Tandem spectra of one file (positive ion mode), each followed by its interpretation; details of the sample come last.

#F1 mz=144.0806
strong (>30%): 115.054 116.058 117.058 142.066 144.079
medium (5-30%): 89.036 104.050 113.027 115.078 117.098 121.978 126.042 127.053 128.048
Best ion formula, uncertain: C10H10N+. A better scan would help confirm this. Elutes at 1.3 min.

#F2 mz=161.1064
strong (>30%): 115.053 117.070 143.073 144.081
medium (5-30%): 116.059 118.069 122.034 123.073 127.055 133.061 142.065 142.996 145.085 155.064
Likely Tryptamine, NCCc1c[nH]c2ccccc12 (C10H12N2, [M+H]+). A better scan would help confirm this. Elutes at 1.3 min.
Peak assignments: m/z 115.053 C9H7+ (loss of CH6N2) | m/z 117.070 C9H9+ (loss of CH4N2) | m/z 143.073 C10H9N+• | m/z 144.081 C10H10N+ (loss of NH3)
Ranked candidates for C10H12N2 [M+H]+: Tryptamine, NCCc1c[nH]c2ccccc12 (72%) | other (28%)

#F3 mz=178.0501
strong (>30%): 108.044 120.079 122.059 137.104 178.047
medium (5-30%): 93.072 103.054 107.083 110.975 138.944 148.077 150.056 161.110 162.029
Low-mass fragments fit 103.054 C8H7+. No confident formula. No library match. Elutes at 1.5 min.

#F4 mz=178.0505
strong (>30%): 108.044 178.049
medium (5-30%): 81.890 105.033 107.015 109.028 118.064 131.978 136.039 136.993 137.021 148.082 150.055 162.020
Ion C9H8NO3+, likely [M+H]+ of C9H7NO3; structure open. Elutes at 2.1 min.
Peak assignments: m/z 105.033 C7H5O+ (loss of C2H3NO2) | m/z 108.044 C6H6NO+ (loss of C3H2O2) | m/z 109.028 C6H5O2+ (loss of C3H3NO) | m/z 136.039 C7H6NO2+ (loss of C2H2O) | m/z 150.055 C8H8NO2+ (loss of CO) | m/z 178.049 C9H8NO3+ precursor

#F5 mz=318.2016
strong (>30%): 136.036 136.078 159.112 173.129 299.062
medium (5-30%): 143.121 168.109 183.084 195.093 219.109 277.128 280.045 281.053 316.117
No confident formula. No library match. Elutes at 2.6 min.

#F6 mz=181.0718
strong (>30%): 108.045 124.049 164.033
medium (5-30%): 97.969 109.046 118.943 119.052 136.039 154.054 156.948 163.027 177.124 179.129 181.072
Ion C7H9N4O2+, likely [M+H]+ of C7H8N4O2; structure open. Elutes at 1.2 min.

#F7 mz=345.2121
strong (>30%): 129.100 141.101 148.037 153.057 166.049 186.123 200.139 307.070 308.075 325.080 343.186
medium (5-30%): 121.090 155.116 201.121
Ion C15H29N4O5+, likely [M+H]+ of C15H28N4O5; structure open. A better scan would help confirm this. Elutes at 2.6 min.
Peak assignments: m/z 121.090 C8H11N+• | m/z 141.101 C7H13N2O+ | m/z 153.057 C11H7N+• | m/z 166.049 C8H8NO3+ | m/z 186.123 C8H16N3O2+ | m/z 200.139 C9H18N3O2+

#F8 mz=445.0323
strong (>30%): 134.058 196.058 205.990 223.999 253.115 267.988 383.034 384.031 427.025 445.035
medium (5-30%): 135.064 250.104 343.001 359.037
Candidate ion formulas, none certain: C14H18N2NaO9S2+ 0.23. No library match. Elutes at 2.1 min.

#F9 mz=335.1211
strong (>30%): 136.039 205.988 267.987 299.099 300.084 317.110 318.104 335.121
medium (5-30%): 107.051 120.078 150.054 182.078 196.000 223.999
Best ion formula, uncertain: C17H17F2N2O3+. Elutes at 2.2 min.
Peak assignments: m/z 107.051 C4H8FO2+ | m/z 136.039 C7H6NO2+ | m/z 150.054 C8H8NO2+ | m/z 182.078 C10H10F2N+ | m/z 299.099 C17H13F2N2O+ (loss of 2 H2O) | m/z 300.084 C17H12F2NO2+ (loss of H2O + NH3) | m/z 317.110 C17H15F2N2O2+ (loss of H2O) | m/z 335.121 C17H17F2N2O3+ precursor

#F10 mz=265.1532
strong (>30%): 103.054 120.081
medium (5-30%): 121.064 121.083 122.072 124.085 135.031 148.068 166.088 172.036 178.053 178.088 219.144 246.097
Ion C14H21N2O3+, likely [M+H]+ of C14H20N2O3; structure open. A better scan would help confirm this. Elutes at 1.8 min.
Peak assignments: m/z 103.054 C8H7+ | m/z 120.081 C8H10N+ | m/z 121.064 C8H9O+ | m/z 122.072 C8H10O+• | m/z 135.031 C7H5NO2+•

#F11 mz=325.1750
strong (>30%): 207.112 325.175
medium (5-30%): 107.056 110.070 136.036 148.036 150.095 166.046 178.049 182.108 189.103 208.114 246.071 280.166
Best ion formula, uncertain: C16H25N2O5+. A better scan would help confirm this. Elutes at 2.4 min.
Peak assignments: m/z 178.049 C9H8NO3+ | m/z 189.103 C11H13N2O+ | m/z 207.112 C11H15N2O2+ | m/z 325.175 C16H25N2O5+ precursor

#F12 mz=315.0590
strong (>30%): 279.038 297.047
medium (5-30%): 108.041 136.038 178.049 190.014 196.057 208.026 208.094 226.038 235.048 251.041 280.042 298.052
Ion C15H11N2O6+, likely [M+H]+ of C15H10N2O6; structure open. Elutes at 2.2 min.

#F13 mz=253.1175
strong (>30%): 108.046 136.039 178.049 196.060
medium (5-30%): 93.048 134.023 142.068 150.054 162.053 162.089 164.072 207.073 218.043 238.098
Best ion formula, uncertain: C12H17N2O4+. This spectrum alone may not be enough to confirm it. Elutes at 2.3 min.
Peak assignments: m/z 134.023 C7H4NO2+ | m/z 136.039 C7H6NO2+ | m/z 150.054 C8H8NO2+ | m/z 178.049 C9H8NO3+ (loss of C3H9NO) | m/z 196.060 C9H10NO4+ (loss of C3H7N)

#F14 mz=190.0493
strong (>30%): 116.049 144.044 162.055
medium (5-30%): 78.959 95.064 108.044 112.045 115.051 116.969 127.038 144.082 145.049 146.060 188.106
Ion C10H8NO3+, likely [M+H]+ of C10H7NO3; structure open. Elutes at 2.0 min.

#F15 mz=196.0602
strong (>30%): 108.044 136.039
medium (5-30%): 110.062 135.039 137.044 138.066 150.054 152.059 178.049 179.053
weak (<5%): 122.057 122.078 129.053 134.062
Likely N-Acetyl Mesalazine, CC(=O)Nc1ccc(O)c(C(=O)O)c1 (C9H9NO4, [M+H]+). Elutes at 2.6 min.
Peak assignments: m/z 108.044 C6H6NO+ (loss of C3H4O3) | m/z 136.039 C7H6NO2+ (loss of C2H4O2) | m/z 150.054 C8H8NO2+ (loss of CH2O2) | m/z 178.049 C9H8NO3+ (loss of H2O)
Ranked candidates for C9H9NO4 [M+H]+: N-Acetyl Mesalazine, CC(=O)Nc1ccc(O)c(C(=O)O)c1 (83%) | other (17%)

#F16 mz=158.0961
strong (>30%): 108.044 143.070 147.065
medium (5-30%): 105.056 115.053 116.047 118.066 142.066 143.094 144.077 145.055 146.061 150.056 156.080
Best ion formula, uncertain: C11H12N+. Some main peaks are unassigned, so the spectrum may be mixed. Elutes at 2.4 min.

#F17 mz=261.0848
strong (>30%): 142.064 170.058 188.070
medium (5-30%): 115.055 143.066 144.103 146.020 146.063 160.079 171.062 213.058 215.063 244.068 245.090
Best ion formula, uncertain: C11H14N2NaO4+. Elutes at 2.0 min.
Peak assignments: m/z 115.055 C9H7+ | m/z 142.064 C8H9NNa+ | m/z 146.020 C6H5NNaO2+ | m/z 170.058 C9H9NNaO+ (loss of C2H5NO3) | m/z 188.070 C11H10NO2+ (loss of H4NNaO2)
Ranked candidates for C11H14N2O4 [M+Na]+: Gly-Tyr, NCC(=O)NC(Cc1ccc(O)cc1)C(=O)O (7%) | Felbamate, NC(=O)OCC(COC(N)=O)c1ccccc1 (5%) | other (88%)

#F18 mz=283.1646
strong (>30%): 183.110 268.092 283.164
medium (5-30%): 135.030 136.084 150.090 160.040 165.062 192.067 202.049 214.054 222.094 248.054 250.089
No confident formula. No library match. Elutes at 1.3 min.

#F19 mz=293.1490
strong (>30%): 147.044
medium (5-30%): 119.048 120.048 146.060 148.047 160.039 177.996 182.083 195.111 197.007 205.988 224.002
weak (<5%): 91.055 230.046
Composition C15H21N2O4+; not identified further. A better scan would help confirm this. Elutes at 1.7 min.
Peak assignments: m/z 91.055 C7H7+ | m/z 119.048 C8H7O+ | m/z 146.060 C9H8NO+ | m/z 147.044 C9H7O2+ | m/z 160.039 C9H6NO2+
Ranked candidates for C15H20N2O4 [M+H]+: NC(CCCCNC(=O)C=Cc1ccc(O)cc1)C(=O)O (in silico) (7%) | NCCCCC(NC(=O)C=Cc1ccc(O)cc1)C(=O)O (in silico) (3%) | other (90%)

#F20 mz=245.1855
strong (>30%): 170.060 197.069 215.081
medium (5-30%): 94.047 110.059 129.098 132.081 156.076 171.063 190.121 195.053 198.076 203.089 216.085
No confident formula. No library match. Elutes at 2.5 min.

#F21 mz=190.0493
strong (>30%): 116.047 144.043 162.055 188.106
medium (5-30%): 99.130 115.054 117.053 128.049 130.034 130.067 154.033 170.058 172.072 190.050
Ion C10H8NO3+, likely [M+H]+ of C10H7NO3; structure open. Elutes at 1.4 min.

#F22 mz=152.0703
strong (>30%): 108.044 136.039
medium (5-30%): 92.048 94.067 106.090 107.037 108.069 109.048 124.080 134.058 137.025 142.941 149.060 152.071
Best ion formula, uncertain: C8H10NO2+. May be an in-source fragment. Elutes at 1.4 min.
Peak assignments: m/z 108.044 C6H6NO+ (loss of C2H4O) | m/z 136.039 C7H6NO2+ (loss of CH4) | m/z 152.071 C8H10NO2+ precursor

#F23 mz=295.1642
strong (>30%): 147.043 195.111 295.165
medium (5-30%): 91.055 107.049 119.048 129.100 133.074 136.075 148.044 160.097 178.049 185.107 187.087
Ion C15H23N2O4+, likely [M+H]+ of C15H22N2O4; structure open. A better scan would help confirm this. Elutes at 2.5 min.
Peak assignments: m/z 91.055 C7H7+ | m/z 107.049 C7H7O+ | m/z 119.048 C8H7O+ | m/z 136.075 C8H10NO+ | m/z 147.043 C9H7O2+ | m/z 160.097 C7H14NO3+ | m/z 178.049 C9H8NO3+ | m/z 185.107 C12H13N2+ | m/z 195.111 C10H15N2O2+ | m/z 295.165 C15H23N2O4+ precursor

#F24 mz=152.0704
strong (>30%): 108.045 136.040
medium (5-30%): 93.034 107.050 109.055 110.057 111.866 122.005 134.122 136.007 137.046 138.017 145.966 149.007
Ion C8H10NO2+, likely [M+H]+ of C8H9NO2; structure open. A better scan would help confirm this. Elutes at 2.0 min.
Peak assignments: m/z 93.034 C6H5O+ (loss of C2H5NO) | m/z 107.050 C7H7O+ (loss of CH3NO) | m/z 108.045 C6H6NO+ (loss of C2H4O) | m/z 136.040 C7H6NO2+ (loss of CH4)

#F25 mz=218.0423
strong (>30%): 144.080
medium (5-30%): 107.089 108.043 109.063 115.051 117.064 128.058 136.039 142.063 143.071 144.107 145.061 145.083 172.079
Composition C9H9NNaO4+; not identified further. Another ion of the same compound would help confirm this. Some main peaks are unassigned, so the spectrum may be mixed. Elutes at 2.0 min.

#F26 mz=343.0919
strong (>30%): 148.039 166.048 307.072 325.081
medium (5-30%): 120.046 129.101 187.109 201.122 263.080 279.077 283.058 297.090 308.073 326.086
Ion C17H15N2O6+, likely [M+H]+ of C17H14N2O6; structure open. Elutes at 2.7 min.
Peak assignments: m/z 148.039 C8H6NO2+ | m/z 263.080 C16H11N2O2+ (loss of CH4O4) | m/z 279.077 C16H11N2O3+ (loss of CH2O2 + H2O) | m/z 283.058 C16H11O5+ (loss of CH4N2O) | m/z 307.072 C17H11N2O4+ (loss of 2 H2O) | m/z 325.081 C17H13N2O5+ (loss of H2O)

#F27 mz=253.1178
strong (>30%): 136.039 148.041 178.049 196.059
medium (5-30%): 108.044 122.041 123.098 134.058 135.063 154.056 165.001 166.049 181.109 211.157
Best ion formula, uncertain: C12H17N2O4+. Elutes at 1.8 min.
Peak assignments: m/z 108.044 C6H6NO+ | m/z 136.039 C7H6NO2+ | m/z 166.049 C8H8NO3+ (loss of C4H9NO) | m/z 178.049 C9H8NO3+ (loss of C3H9NO) | m/z 181.109 C10H15NO2+•

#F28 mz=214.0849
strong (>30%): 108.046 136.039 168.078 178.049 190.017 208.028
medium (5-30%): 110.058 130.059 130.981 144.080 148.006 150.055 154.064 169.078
Best ion formula, uncertain: C13H12NO2+. A better scan would help confirm this. Some main peaks are unassigned, so the spectrum may be mixed. Elutes at 2.2 min.

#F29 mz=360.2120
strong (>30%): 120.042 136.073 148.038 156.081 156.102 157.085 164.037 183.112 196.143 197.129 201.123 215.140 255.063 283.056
Ion C16H30N3O6+, likely [M+H]+ of C16H29N3O6; structure open. A better scan would help confirm this. Elutes at 2.5 min.
Peak assignments: m/z 156.081 C11H10N+ | m/z 156.102 C8H14NO2+ | m/z 183.112 C9H15N2O2+ | m/z 196.143 C10H18N3O+ | m/z 197.129 C10H17N2O2+ | m/z 201.123 C9H17N2O3+ | m/z 215.140 C10H19N2O3+

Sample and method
Species: Homo sapiens
Acquired on: maXis
Study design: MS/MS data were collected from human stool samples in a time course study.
Material: stool
Method: maXis instrument, MS/MS
Data set: Human Stool Study from Human Stool
